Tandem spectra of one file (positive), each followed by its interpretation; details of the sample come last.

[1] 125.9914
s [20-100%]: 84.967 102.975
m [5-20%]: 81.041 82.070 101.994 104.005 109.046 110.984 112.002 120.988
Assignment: Reads as inorganic or metal-containing ion. (p = 0.80). RT = 145 s

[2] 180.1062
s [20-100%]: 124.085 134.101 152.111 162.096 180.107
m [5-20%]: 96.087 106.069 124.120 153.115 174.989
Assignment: Losses from the precursor: H2O to 162.096, CH2O2 to 134.101. No confident formula. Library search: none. RT = 149 s

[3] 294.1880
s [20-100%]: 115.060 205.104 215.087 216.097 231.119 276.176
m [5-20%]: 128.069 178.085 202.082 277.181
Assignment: Ion formula probably C20H24NO+. The call may need more than this one scan. Much of the strong signal is not assigned to this ion. RT = 154 s

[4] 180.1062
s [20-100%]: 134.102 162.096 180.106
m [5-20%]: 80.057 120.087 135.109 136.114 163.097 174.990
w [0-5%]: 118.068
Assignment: Losses from the precursor: H2O to 162.096, CH2O2 to 134.102. No confident formula. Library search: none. RT = 155 s

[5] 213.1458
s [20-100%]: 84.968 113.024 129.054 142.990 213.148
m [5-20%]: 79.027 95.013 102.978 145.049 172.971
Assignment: No confident formula. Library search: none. RT = 159 s

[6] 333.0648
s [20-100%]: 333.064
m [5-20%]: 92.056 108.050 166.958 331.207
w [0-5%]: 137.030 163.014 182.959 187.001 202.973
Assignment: The ion is C12H14N4NaO4S+. This ion alone may not settle the call. RT = 162 s

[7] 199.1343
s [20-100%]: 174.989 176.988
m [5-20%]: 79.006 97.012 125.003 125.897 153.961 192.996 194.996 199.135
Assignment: Ion formula probably C11H19O3+. The call may need more than this one scan. Much of the strong signal is not assigned to this ion. RT = 163 s

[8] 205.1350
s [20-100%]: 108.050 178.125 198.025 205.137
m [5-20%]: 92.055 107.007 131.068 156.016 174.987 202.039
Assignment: Losses from the precursor: HCN to 178.125. No confident formula. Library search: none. RT = 165 s

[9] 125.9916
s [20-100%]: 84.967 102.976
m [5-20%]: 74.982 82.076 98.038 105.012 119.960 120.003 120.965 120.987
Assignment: Reads as inorganic or metal-containing ion. (p = 0.80). RT = 168 s

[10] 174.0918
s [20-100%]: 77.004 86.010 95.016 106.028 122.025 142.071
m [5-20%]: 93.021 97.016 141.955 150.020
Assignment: No confident formula. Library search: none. RT = 172 s

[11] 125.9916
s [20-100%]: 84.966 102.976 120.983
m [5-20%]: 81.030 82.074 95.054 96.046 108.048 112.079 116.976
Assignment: Reads as inorganic or metal-containing ion. (p = 0.80). RT = 175 s

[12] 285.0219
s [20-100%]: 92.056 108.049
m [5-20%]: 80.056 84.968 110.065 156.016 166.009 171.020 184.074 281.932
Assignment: Ion formula probably C10H10ClN4O2S+. Much of the strong signal is not assigned to this ion. RT = 175 s

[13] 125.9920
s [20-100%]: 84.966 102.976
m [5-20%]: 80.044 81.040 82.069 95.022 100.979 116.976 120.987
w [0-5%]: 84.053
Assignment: Reads as inorganic or metal-containing ion. (p = 0.80). RT = 176 s

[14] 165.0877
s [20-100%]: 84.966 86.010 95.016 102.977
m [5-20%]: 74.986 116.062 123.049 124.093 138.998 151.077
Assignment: No confident formula. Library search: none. RT = 180 s

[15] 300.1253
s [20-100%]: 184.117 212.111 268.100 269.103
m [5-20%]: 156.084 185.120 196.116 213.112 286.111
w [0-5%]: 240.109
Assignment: Losses from the precursor: CH4O to 268.100. Tentative formulas, best first: C14H22NO4S+, score 0.43. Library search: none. RT = 184 s

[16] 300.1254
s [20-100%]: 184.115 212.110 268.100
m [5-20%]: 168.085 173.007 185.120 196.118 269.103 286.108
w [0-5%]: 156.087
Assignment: Losses from the precursor: CH4O to 268.100. Tentative formulas, best first: C14H22NO4S+, score 0.20. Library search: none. RT = 185 s

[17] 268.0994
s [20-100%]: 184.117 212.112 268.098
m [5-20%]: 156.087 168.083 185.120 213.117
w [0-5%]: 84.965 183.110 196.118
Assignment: Tentative formulas, best first: C13H18NO3S+, score 0.67. Top candidate: [M+H]+ of C13H17NO3S. If C13H18NO3S+: fragments: 212.112 C11H18NOS+, 184.117 C10H18NS+. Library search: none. RT = 195 s

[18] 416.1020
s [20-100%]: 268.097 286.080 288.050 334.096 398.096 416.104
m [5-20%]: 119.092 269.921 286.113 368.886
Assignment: Losses from the precursor: H2O to 398.096. No confident formula. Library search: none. RT = 195 s

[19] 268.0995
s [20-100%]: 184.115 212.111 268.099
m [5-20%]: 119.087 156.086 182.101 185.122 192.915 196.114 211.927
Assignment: Ion formula probably C13H18NO3S+. (p = 0.59). RT = 197 s.
Fragment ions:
m/z 268.099 precursor
m/z 212.111 C11H18NOS+
m/z 184.115 C10H18NS+
m/z 182.101 C10H16NS+
m/z 156.086 C8H14NS+
m/z 119.087 C9H11+

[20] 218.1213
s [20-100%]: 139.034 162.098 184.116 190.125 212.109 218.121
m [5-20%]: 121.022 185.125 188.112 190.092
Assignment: Losses from the precursor: C2H4 to 190.092, CH2O to 188.112. No confident formula. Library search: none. RT = 197 s

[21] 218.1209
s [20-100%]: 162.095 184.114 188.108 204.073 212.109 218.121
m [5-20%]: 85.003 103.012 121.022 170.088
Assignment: No confident formula. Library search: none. RT = 198 s

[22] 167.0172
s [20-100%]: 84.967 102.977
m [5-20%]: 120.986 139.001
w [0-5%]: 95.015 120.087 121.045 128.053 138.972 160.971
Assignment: Reads as inorganic or metal-containing ion. (p = 0.80). RT = 200 s

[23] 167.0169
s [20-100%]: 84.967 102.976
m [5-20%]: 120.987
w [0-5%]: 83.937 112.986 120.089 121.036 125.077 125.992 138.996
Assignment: Reads as inorganic or metal-containing ion. (p = 0.80). RT = 201 s

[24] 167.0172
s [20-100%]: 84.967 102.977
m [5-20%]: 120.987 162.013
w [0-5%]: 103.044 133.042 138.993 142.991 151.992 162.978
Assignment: Reads as inorganic or metal-containing ion. (p = 0.80). RT = 204 s

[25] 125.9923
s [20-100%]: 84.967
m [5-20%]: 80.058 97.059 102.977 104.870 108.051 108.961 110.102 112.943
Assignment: Reads as inorganic or metal-containing ion. This scan alone may not settle the call. (p = 0.76). RT = 206 s

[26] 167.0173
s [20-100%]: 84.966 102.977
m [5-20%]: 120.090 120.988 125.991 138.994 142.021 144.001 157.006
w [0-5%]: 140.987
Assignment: Reads as inorganic or metal-containing ion. (p = 0.80). RT = 206 s

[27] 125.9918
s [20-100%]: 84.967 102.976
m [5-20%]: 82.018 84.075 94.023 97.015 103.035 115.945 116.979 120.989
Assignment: Reads as inorganic or metal-containing ion. (p = 0.80). RT = 207 s

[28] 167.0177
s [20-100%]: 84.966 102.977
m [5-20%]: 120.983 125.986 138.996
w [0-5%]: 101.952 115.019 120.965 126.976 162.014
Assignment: Reads as inorganic or metal-containing ion. (p = 0.80). RT = 208 s

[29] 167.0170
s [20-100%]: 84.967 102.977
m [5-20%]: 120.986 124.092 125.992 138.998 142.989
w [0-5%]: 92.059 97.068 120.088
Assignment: Reads as inorganic or metal-containing ion. (p = 0.80). RT = 209 s

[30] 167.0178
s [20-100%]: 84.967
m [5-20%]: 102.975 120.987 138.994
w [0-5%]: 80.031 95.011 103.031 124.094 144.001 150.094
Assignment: Reads as inorganic or metal-containing ion. (p = 0.80). RT = 210 s

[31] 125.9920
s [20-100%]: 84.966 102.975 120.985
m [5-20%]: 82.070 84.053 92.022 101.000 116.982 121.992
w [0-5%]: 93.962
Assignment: Reads as inorganic or metal-containing ion. (p = 0.80). RT = 213 s

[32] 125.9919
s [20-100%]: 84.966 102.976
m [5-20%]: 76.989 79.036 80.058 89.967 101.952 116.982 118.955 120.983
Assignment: Reads as inorganic or metal-containing ion. (p = 0.80). RT = 216 s

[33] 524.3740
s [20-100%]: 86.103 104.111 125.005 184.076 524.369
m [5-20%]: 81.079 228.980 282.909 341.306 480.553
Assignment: The ion is C26H55NO7P+. RT = 221 s

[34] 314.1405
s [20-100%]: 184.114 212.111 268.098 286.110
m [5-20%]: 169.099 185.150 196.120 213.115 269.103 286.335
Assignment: Tentatively Coumarin 314, CCOC(=O)c1cc2cc3c4c(c2oc1=O)CCCN4CCC3 (C18H19NO4, [M+H]+). This scan alone may not settle the call. (p = 0.57). RT = 224 s.
Fragment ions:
m/z 286.110 C16H16NO4+
m/z 268.098 C16H14NO3+
m/z 184.114 C13H14N+
Possible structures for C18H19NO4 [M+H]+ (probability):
0.57 Coumarin 314, CCOC(=O)c1cc2cc3c4c(c2oc1=O)CCCN4CCC3
0.43 none of these

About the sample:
Mass spectrometer: impact
Preparation in this study: Tissue homogenized in 50% methanol (aqueous) then 3:1 dichloromethane:methanol (organic); UHPLC C8 column, water/acetonitrile with 0.1% formic acid; Bruker Maxis Impact HD QTOF, positive mode, data-dependent MS/MS.
Run type: standard
Method: aqueous extract, LC-MS positive
Material: standard mix: sulfamethazine, sulfadimethoxine, sulfachloropyridazine, coumarin-314, sulfamethizole, amitriptyline
Study: Leishmania major ear infection Apr 2017
